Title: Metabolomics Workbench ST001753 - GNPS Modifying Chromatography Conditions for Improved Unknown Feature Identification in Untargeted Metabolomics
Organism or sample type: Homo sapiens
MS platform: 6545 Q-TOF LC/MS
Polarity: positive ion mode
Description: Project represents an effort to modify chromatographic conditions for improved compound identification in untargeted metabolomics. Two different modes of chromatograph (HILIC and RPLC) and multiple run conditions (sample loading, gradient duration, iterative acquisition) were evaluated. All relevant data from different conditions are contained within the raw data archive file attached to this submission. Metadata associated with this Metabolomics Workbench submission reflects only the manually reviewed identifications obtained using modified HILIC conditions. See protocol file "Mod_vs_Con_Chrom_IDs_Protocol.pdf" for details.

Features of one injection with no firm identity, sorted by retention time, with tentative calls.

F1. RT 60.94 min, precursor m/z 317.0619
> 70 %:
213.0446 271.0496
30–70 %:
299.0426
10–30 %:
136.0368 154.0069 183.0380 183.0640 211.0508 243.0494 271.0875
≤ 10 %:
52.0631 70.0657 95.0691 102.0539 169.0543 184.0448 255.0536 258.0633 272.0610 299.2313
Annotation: Low-mass fragments fit 102.0539 C4H8NO2+, 70.0657 C4H8N+.

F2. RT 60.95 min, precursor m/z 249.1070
> 70 %:
116.0705 [C5H10NO2+ loss of C4H7NO4]
10–30 %:
44.0503 [C2H6N+] 70.0649 [C4H8N+ loss of C5H9NO6] 132.0648 [C5H10NO3+ loss of C4H7NO3] 160.0591 [C6H10NO4+ loss of C3H7NO2]
≤ 10 %:
44.0737 45.0338 [C2H5O+] 56.0493 60.0446 74.0601 88.0384 [C3H6NO2+ loss of C6H11NO4] 90.0552 102.0561 [C4H8NO2+ loss of C5H9NO4] 109.1011 [C8H13+ loss of CH4N2O6] 114.0528 116.0477 116.8460 144.0875 146.0459
Annotation: [M+H]+ of C9H16N2O6; a weak lead is 2-[2-[bis(carboxymethyl)amino]ethyl-methylamino]acetic acid, CN(CCN(CC(=O)O)CC(=O)O)CC(=O)O or something close to it. Class: Carboxylic acids and derivatives. Estimated probability 0.51.
Ranked candidates for C9H16N2O6 [M+H]+: 0.30 2-[2-[bis(carboxymethyl)amino]ethyl-methylamino]acetic acid, CN(CCN(CC(=O)O)CC(=O)O)CC(=O)O; 0.06 CC(NCCN(CC(=O)O)CC(=O)O)C(=O)O (in silico); 0.64 something else

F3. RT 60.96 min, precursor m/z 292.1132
> 70 %:
132.0654 [C5H10NO3+ loss of C5H8N2O4] 160.0599 [C6H10NO4+ loss of C4H8N2O3]
10–30 %:
86.0602 [C4H8NO+] 88.0388 [C3H6NO2+] 114.0543 [C5H8NO2+ loss of C5H10N2O5] 130.0497 [C5H8NO3+ loss of C5H10N2O4] 159.0763 [C6H11N2O3+ loss of C4H7NO4]
≤ 10 %:
41.0269 42.0340 43.0170 56.0488 74.0596 101.0446 102.0545 [C4H8NO2+ loss of C6H10N2O5] 104.0698 113.0732 124.0861 132.0393 136.0409 142.0682 160.0344 161.0625 203.0908 246.1047 247.0883
Annotation: Tentatively NC(=O)CN(CCN(CC(=O)O)CC(=O)O)CC(=O)O (C10H17N3O7, [M+H]+). Class: Carboxylic acids and derivatives. Estimated probability 0.68.
Ranked candidates for C10H17N3O7 [M+H]+: 0.68 NC(=O)CN(CCN(CC(=O)O)CC(=O)O)CC(=O)O; 0.32 something else

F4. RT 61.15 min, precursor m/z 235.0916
> 70 %:
56.0496 [C3H6N+ loss of C5H9NO6] 102.0549 [C4H8NO2+ loss of C4H7NO4]
30–70 %:
132.0650 [C5H10NO3+ loss of C3H5NO3]
10–30 %:
42.0342 [C2H4N+ loss of C6H11NO6] 74.0611 [C3H8NO+ loss of C5H7NO5] 114.0533 160.0605 [C6H10NO4+ loss of C2H5NO2] 189.0871 [C7H13N2O4+ loss of CH2O2]
≤ 10 %:
43.0173 [C2H3O+ loss of C6H12N2O5] 43.0540 [C3H7+ loss of C5H8N2O6] 70.0676 86.0593 [C4H8NO+ loss of C4H7NO5] 102.0940 104.0683 145.1000 204.1753 235.0898 [C8H15N2O6+ precursor]
Annotation: Tentatively Ethylenediaminetriacetic acid, O=C(O)CNCCN(CC(=O)O)CC(=O)O (C8H14N2O6, [M+H]+). Class: Carboxylic acids and derivatives. Estimated probability 0.69.
Ranked candidates for C8H14N2O6 [M+H]+: 0.69 Ethylenediaminetriacetic acid, O=C(O)CNCCN(CC(=O)O)CC(=O)O; 0.31 something else

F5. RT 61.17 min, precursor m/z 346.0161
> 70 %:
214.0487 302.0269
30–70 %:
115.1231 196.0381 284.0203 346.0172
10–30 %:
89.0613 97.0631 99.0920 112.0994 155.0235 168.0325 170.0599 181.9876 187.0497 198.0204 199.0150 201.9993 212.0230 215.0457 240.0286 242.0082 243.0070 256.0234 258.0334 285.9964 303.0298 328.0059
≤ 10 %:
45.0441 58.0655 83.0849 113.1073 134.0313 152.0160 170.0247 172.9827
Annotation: Losses from the precursor: H2O to 328.0059, CO2 to 302.0269, C2H4O2 to 285.9964. Low-mass fragments fit 115.1231 C6H15N2+, 113.1073 C6H13N2+, 99.0920 C5H11N2+, 83.0849 C6H11+, 58.0655 C3H8N+.

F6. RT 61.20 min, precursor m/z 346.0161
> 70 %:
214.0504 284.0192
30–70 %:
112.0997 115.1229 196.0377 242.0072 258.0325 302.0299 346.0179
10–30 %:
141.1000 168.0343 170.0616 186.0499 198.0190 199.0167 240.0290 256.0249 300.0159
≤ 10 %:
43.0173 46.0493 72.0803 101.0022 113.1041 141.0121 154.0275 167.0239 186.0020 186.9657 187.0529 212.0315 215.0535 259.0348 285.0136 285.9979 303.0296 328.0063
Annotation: Reads as metal adduct ion. Estimated probability 0.65.

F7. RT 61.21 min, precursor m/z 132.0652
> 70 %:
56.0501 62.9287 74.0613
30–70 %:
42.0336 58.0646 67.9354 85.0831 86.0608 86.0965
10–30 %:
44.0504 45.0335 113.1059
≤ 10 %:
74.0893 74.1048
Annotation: Ion formula C5H10NO3+; adduct and structure open. Possibly formed in the source.

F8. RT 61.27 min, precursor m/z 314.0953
> 70 %:
314.0953 [C10H17N3NaO7+ precursor]
10–30 %:
182.0419 256.0890 [C8H15N3NaO5+ loss of C2H2O2]
≤ 10 %:
72.0829 81.0185 123.0486 135.0493 135.0858 136.0356 137.1057 [C6H14N2Na+ loss of C4H3NO7] 138.0527 [C5H9NNaO2+ loss of C5H8N2O5] 142.1309 154.0087 156.0250 160.0630 163.0811 180.1105 [C7H15N3NaO+ loss of C3H2O6] 181.0583 [C6H10N2NaO3+ loss of C4H7NO4] 181.0921 182.8768 192.1086 195.0701 210.0813 211.0631 211.1110 224.1157 225.0846 [C8H14N2NaO4+ loss of C2H3NO3] 238.0765 239.0625 [C8H12N2NaO5+ loss of C2H5NO2] 252.0932 253.0818 255.0888 257.0726 [C8H14N2NaO6+ loss of C2H3NO] 270.1028 271.0888 [C9H16N2NaO6+ loss of HNCO] 296.1483
Annotation: Tentatively NC(=O)CN(CCN(CC(=O)O)CC(=O)O)CC(=O)O (C10H17N3O7, [M+Na]+). Class: Carboxylic acids and derivatives. Estimated probability 0.51.
Ranked candidates for C10H17N3O7 [M+Na]+: 0.51 NC(=O)CN(CCN(CC(=O)O)CC(=O)O)CC(=O)O; 0.04 O=C(O)CNC(=O)CNCCN(CC(=O)O)CC(=O)O (in silico); 0.45 something else

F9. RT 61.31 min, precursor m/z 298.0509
> 70 %:
177.0319 [C5H9N2O3S+ loss of C3H7NO2S]
30–70 %:
122.0266 [C3H8NO2S+ loss of C5H8N2O3S] 130.0496 [C5H8NO3+ loss of C3H8N2O2S2]
10–30 %:
74.0229 [C2H4NO2+] 131.0453 [C4H7N2O3+ loss of C4H9NO2S2] 235.0190 [C7H11N2O3S2+ loss of CH5NO2]
≤ 10 %:
55.0178 [C3H3O+] 58.9949 [C2H3S+] 61.0386 73.0400 [C2H5N2O+] 76.0389 [C2H6NO2+] 84.0434 [C4H6NO+] 85.0398 [C3H5N2O+] 92.0159 [C2H6NOS+] 92.0821 112.0376 120.0117 [C3H6NO2S+ loss of C5H10N2O3S] 126.0011 127.0513 131.9830 136.9700 145.0576 151.9808 160.0056 [C5H6NO3S+ loss of C3H10N2O2S] 162.0202 177.9970 178.0400 189.0135 201.0279 217.0074 223.0180 233.7795 244.9964 298.0492 [C8H16N3O5S2+ precursor]
Annotation: [M+H]+ of C8H15N3O5S2; probably Cystinylglycine, NC(CSSCC(N)C(=O)NCC(=O)O)C(=O)O or a near isomer. Class: Carboxylic acids and derivatives. Estimated probability 0.80.
Ranked candidates for C8H15N3O5S2 [M+H]+: 0.80 Cystinylglycine, NC(CSSCC(N)C(=O)NCC(=O)O)C(=O)O; 0.04 NCC(=O)NC(CSSCC(N)C(=O)O)C(=O)O; 0.16 something else

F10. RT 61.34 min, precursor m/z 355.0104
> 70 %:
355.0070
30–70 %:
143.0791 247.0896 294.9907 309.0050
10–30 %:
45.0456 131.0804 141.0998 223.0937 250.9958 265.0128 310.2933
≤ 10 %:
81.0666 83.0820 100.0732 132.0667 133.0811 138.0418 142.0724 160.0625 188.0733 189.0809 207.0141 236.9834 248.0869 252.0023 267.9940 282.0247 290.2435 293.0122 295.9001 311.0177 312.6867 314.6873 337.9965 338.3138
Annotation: Losses from the precursor: CH2O2 to 309.0050, C2H4O2 to 294.9907. Low-mass fragments fit 131.0804 C5H11N2O2+.

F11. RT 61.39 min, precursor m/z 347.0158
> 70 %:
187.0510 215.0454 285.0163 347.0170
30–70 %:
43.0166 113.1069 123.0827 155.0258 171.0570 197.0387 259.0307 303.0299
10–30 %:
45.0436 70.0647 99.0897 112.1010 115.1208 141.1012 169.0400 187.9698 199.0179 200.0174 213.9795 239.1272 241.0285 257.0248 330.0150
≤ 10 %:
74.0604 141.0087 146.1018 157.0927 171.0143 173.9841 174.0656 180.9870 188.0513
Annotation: Low-mass fragments fit 113.1069 C6H13N2+, 74.0604 C3H8NO+, 70.0647 C4H8N+, 43.0166 C2H3O+.

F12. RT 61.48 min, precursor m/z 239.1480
> 70 %:
89.0602 [C4H9O2+ loss of C6H14O4]
30–70 %:
45.0342 [C2H5O+ loss of C8H18O5]
10–30 %:
85.0753 92.0489 179.1216
≤ 10 %:
45.0688 89.1052 133.0834 224.0459 239.1510 [C10H23O6+ precursor]
Annotation: [M+H]+ of C10H22O6; probably pentaethylene glycol, OCCOCCOCCOCCOCCO or a near isomer. Class: Organooxygen compounds. Estimated probability 0.77.
Ranked candidates for C10H22O6 [M+H]+: 0.32 pentaethylene glycol, OCCOCCOCCOCCOCCO; 0.68 something else

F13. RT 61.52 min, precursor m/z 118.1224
> 70 %:
58.0653 [C3H8N+ loss of C3H8O] 59.0733
10–30 %:
44.0502 [C2H6N+ loss of C4H10O] 45.0341 [C2H5O+ loss of C4H11N] 72.0813 [C4H10N+ loss of C2H6O] 100.1119 [C6H14N+ loss of H2O]
≤ 10 %:
43.0421 46.0647 74.0965 [C4H12N+ loss of C2H4O] 98.0980 118.1218 [C6H16NO+ precursor]
Annotation: [M+H]+ of C6H15NO, probably N,N-Diethylethanolamine, CCN(CC)CCO. Class: Organonitrogen compounds. Estimated probability 0.80.
Ranked candidates for C6H15NO [M+H]+: 0.80 N,N-Diethylethanolamine, CCN(CC)CCO; 0.20 something else

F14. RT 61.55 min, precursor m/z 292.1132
> 70 %:
132.0653 [C5H10NO3+ loss of C5H8N2O4]
30–70 %:
160.0598 [C6H10NO4+ loss of C4H8N2O3]
10–30 %:
44.0502 [C2H6N+] 88.0412 130.0492 [C5H8NO3+ loss of C5H10N2O4] 159.0760 [C6H11N2O3+ loss of C4H7NO4]
≤ 10 %:
56.0486 60.0437 74.0592 [C3H8NO+] 85.0999 87.0556 [C3H7N2O+] 100.0597 102.0537 [C4H8NO2+ loss of C6H10N2O5] 113.0702 [C5H9N2O+ loss of C5H9NO6] 114.0549 [C5H8NO2+ loss of C5H10N2O5] 114.1208 115.0722 131.0509 178.1224 202.1220 247.0900 274.0114
Annotation: Tentatively NC(=O)CN(CCN(CC(=O)O)CC(=O)O)CC(=O)O (C10H17N3O7, [M+H]+). Class: Carboxylic acids and derivatives. Estimated probability 0.67.
Ranked candidates for C10H17N3O7 [M+H]+: 0.67 NC(=O)CN(CCN(CC(=O)O)CC(=O)O)CC(=O)O; 0.33 something else

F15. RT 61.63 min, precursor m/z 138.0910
> 70 %:
138.0921 [C8H12NO+ precursor]
10–30 %:
43.0174 [C2H3O+ loss of C6H9N] 121.0836
≤ 10 %:
41.0382 [C3H5+ loss of C5H7NO] 80.0542 93.0688 [C7H9+ loss of CH3NO] 95.0712 108.0785
Annotation: Best ion formula, uncertain: C8H12NO+. The call may need more than this one scan. Estimated probability 0.75.
Ranked candidates for C8H12NO [M]+: 0.15 1-hydroxy-3,4,5-trimethylpyridin-1-ium, Cc1c[n+](O)cc(C)c1C; 0.10 1-hydroxy-2,4,6-trimethylpyridin-1-ium, Cc1cc(C)[n+](O)c(C)c1; 0.03 1-hydroxy-2,3,5-trimethylpyridin-1-ium, Cc1cc(C)c(C)[n+](O)c1; 0.72 something else

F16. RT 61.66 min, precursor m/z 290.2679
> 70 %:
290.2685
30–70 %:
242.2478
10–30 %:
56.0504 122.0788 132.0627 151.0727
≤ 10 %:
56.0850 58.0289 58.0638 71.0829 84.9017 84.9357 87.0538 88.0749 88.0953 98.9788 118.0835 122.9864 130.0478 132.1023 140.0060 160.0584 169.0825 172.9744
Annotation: Likely formula C16H35NO3 ([M+H]+, ion C16H36NO3+).
